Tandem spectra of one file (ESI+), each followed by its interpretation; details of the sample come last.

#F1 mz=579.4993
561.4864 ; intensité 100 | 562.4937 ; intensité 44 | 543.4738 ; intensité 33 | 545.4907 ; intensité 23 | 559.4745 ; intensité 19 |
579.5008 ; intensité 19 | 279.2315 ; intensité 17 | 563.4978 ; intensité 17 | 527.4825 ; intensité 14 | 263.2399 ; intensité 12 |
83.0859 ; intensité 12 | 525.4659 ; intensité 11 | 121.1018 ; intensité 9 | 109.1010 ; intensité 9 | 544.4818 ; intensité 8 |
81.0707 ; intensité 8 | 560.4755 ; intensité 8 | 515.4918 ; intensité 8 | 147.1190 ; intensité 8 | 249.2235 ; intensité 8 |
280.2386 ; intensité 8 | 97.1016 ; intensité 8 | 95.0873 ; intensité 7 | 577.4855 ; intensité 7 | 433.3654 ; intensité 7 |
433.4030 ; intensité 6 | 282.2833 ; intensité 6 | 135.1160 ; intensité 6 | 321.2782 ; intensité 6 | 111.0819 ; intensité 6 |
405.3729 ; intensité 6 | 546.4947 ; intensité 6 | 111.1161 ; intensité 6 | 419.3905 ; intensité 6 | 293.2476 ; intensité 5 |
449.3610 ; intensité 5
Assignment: The ion is C36H67O5+. This scan alone may not settle the call. Retention 12.8 min.

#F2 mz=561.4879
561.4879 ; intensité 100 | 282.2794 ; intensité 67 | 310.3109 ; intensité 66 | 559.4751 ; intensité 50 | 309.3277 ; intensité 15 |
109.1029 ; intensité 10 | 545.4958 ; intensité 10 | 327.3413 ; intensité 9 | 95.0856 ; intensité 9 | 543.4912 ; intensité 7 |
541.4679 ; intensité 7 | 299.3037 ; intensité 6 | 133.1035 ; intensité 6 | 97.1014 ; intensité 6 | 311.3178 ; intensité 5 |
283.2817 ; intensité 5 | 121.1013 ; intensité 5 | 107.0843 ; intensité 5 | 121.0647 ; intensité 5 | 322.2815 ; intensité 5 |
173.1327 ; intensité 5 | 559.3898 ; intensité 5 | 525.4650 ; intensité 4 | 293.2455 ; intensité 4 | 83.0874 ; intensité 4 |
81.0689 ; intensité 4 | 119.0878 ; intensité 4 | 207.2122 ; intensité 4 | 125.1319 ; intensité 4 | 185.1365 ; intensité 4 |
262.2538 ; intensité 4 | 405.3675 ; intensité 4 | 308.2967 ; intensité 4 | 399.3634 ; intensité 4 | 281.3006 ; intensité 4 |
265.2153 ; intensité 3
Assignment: The ion is C36H65O4+. This scan alone may not settle the call. Retention 12.8 min.

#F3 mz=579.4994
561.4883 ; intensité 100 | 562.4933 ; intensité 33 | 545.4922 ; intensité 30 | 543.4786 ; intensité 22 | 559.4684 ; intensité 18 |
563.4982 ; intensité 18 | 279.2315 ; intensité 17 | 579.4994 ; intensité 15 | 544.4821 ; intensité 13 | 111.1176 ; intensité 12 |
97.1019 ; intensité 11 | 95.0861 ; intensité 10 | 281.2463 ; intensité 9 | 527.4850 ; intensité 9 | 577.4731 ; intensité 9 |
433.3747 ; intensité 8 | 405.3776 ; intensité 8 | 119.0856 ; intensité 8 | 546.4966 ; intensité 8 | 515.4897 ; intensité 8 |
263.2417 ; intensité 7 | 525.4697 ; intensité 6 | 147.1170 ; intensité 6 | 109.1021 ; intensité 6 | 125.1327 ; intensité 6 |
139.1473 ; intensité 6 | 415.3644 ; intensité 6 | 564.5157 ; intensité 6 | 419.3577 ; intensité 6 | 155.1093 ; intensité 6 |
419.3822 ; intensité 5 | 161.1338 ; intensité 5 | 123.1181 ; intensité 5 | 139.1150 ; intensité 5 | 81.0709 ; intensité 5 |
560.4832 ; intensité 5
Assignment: Best ion formula, uncertain: C36H67O5+. Retention 12.8 min.
Peaks:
- m/z 81.0709 C6H9+
- m/z 95.0861 C7H11+
- m/z 97.1019 C7H13+
- m/z 109.1021 C8H13+
- m/z 111.1176 C8H15+
- m/z 119.0856 C9H11+
- m/z 123.1181 C9H15+
- m/z 125.1327 C9H17+
- m/z 147.1170 C11H15+
- m/z 161.1338 C12H17+
- m/z 279.2315 C18H31O2+
- m/z 525.4697 C36H61O2+ (loss of 3 H2O)
- m/z 543.4786 C36H63O3+ (loss of 2 H2O)
- m/z 561.4883 C36H65O4+ (loss of H2O)
- m/z 579.4994 C36H67O5+ precursor

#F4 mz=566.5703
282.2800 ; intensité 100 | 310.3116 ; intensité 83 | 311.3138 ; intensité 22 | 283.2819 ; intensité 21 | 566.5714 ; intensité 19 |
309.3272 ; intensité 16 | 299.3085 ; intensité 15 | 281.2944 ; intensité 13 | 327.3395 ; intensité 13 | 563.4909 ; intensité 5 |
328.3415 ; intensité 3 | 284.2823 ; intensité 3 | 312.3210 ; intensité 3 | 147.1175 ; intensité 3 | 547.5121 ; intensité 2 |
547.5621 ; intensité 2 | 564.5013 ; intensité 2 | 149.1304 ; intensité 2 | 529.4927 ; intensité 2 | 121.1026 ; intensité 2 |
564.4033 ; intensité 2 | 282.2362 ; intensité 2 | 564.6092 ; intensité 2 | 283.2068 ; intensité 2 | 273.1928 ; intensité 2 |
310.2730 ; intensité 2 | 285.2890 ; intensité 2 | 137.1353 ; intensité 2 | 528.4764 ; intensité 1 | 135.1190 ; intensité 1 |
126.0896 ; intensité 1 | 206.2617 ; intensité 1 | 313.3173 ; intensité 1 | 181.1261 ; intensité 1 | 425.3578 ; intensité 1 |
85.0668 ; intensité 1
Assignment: [M+H]+ of C36H72N2O2; a weak lead is N-[2-(hexadecanoylamino)ethyl]octadecanamide, CCCCCCCCCCCCCCCCCC(=O)NCCNC(=O)CCCCCCCCCCCCCCC or something close to it. The selected precursor is its M+1 isotope peak. Retention 12.9 min.

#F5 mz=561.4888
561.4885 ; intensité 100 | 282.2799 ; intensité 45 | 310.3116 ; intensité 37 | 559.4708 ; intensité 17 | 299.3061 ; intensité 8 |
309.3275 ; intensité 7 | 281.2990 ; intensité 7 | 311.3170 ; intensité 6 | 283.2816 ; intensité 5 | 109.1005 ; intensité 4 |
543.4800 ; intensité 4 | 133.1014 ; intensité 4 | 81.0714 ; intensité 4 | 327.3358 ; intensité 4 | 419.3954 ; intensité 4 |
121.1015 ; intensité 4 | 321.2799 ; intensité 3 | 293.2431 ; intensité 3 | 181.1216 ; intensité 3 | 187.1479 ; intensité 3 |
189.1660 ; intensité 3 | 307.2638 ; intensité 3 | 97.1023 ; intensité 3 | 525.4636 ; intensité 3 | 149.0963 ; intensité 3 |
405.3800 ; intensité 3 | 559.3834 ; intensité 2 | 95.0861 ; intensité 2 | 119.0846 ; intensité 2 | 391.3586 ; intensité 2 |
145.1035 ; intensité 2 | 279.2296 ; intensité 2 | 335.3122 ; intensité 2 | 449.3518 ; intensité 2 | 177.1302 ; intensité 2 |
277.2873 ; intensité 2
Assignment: Best ion formula, uncertain: C36H65O4+. This scan alone may not settle the call. Retention 12.9 min.

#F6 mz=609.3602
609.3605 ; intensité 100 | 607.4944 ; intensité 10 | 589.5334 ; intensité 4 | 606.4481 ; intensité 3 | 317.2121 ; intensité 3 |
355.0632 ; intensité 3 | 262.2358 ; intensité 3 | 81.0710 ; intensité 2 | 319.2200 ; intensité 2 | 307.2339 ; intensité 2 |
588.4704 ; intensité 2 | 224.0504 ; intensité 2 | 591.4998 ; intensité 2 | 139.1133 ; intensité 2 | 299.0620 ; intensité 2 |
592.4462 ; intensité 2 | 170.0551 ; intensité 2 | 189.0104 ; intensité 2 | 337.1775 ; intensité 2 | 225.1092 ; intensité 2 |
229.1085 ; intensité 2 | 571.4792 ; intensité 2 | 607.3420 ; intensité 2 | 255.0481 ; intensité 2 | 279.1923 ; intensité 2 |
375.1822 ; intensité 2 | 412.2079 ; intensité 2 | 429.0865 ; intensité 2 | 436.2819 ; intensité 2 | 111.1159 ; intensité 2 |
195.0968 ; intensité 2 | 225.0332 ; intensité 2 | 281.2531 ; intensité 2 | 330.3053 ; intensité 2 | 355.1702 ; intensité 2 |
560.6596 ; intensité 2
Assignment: Low-mass fragments fit 139.1133 C9H15O+, 81.0710 C6H9+. Formula: undetermined. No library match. Retention 12.9 min.

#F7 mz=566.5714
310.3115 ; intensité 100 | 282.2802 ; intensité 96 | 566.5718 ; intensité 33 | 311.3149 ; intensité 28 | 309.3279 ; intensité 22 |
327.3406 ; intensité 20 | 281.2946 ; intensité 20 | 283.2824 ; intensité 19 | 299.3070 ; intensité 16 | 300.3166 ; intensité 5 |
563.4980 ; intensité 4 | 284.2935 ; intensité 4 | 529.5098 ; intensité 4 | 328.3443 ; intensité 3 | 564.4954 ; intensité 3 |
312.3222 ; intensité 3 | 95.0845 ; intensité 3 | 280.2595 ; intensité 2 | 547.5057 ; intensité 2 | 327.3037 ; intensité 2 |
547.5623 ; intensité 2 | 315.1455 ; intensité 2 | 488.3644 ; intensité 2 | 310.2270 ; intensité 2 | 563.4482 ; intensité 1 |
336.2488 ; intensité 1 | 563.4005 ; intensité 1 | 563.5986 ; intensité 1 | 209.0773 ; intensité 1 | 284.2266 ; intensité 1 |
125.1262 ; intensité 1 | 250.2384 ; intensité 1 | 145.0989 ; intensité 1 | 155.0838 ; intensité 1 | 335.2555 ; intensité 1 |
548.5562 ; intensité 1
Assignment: [M+H]+ of C36H72N2O2; a weak lead is N-[2-(hexadecanoylamino)ethyl]octadecanamide, CCCCCCCCCCCCCCCCCC(=O)NCCNC(=O)CCCCCCCCCCCCCCC or something close to it. The selected precursor is its M+1 isotope peak. Retention 12.9 min.

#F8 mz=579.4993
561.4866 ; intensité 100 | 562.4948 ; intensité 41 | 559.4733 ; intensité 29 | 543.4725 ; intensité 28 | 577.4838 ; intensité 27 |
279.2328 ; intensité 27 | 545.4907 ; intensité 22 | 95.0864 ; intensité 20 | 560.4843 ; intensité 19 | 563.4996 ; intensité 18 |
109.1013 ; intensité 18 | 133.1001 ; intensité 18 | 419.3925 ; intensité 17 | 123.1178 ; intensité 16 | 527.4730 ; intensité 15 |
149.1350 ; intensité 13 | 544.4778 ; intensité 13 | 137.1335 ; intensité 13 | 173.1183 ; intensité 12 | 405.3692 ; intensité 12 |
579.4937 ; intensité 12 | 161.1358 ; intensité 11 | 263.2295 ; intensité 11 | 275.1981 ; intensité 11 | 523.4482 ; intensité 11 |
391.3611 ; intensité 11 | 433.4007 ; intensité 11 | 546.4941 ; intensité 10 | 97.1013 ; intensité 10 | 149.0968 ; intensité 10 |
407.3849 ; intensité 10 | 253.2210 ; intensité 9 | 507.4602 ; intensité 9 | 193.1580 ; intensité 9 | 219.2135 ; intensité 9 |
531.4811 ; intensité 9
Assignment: Best ion formula, uncertain: C36H67O5+. Retention 12.9 min.

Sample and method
Species: Homo sapiens
Acquired on: maXis 4G
Preparation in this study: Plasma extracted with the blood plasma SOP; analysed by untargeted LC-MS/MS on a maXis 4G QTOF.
Clinical group: healthy
Material: blood plasma
Title: Nobel twin study blood plasma
Keywords: blood, serum, twins, NAFLD, Cirrhosis
